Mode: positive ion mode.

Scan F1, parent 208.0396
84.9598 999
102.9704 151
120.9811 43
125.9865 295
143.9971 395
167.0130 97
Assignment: Reads as calcium adduct ion (CaC7H10N3O2+). RT 9.8 min.

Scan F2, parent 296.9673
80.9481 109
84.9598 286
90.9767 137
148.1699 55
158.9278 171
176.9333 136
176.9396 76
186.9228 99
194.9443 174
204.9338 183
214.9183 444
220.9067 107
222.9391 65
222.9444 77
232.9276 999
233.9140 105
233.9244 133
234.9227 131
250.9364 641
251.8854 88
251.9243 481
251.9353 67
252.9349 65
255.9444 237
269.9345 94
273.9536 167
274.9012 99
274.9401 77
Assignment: Reads as inorganic or metal-containing ion. RT 9.8 min.

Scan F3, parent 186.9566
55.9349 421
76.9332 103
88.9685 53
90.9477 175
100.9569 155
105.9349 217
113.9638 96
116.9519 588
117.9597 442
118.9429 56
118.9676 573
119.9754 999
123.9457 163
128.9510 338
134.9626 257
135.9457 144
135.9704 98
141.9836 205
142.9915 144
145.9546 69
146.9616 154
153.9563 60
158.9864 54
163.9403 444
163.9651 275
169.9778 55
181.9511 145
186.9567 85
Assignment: Reads as inorganic or metal-containing ion. RT 9.9 min.

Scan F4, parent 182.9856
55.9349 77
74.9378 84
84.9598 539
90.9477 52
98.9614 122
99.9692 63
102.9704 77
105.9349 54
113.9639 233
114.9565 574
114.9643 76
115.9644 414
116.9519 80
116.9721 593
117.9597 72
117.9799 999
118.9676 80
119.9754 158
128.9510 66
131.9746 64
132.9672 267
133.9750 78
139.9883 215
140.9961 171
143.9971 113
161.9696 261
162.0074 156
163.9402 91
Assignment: Reads as inorganic or metal-containing ion. RT 9.9 min.

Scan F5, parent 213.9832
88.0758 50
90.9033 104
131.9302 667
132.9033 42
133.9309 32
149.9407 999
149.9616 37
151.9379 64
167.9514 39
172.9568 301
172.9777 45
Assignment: Reads as inorganic or metal-containing ion. RT 9.9 min.

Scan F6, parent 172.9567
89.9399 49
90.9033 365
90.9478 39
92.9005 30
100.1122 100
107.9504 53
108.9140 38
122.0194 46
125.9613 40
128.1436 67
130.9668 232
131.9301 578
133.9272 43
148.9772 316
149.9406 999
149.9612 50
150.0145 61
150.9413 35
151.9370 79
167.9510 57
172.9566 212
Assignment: Reads as inorganic or metal-containing ion. RT 9.9 min.

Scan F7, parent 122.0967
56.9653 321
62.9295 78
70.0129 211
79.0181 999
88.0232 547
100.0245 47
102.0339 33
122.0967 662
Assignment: Ion formula probably C8H12N+. The call may need more than this one scan. Some main peaks are unassigned, so the spectrum may be mixed. RT 9.9 min.

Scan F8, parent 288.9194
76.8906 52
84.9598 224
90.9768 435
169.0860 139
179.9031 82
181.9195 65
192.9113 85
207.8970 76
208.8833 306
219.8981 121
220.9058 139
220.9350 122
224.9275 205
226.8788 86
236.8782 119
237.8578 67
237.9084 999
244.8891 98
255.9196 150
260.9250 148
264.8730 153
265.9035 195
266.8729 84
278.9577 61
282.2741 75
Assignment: Reads as inorganic or metal-containing ion. RT 9.9 min.

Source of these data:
Mass spectrometer: Q Exactive
Sample metadata: run type: pooled QC
Title: Nicotine Feeding Response Metabolomics
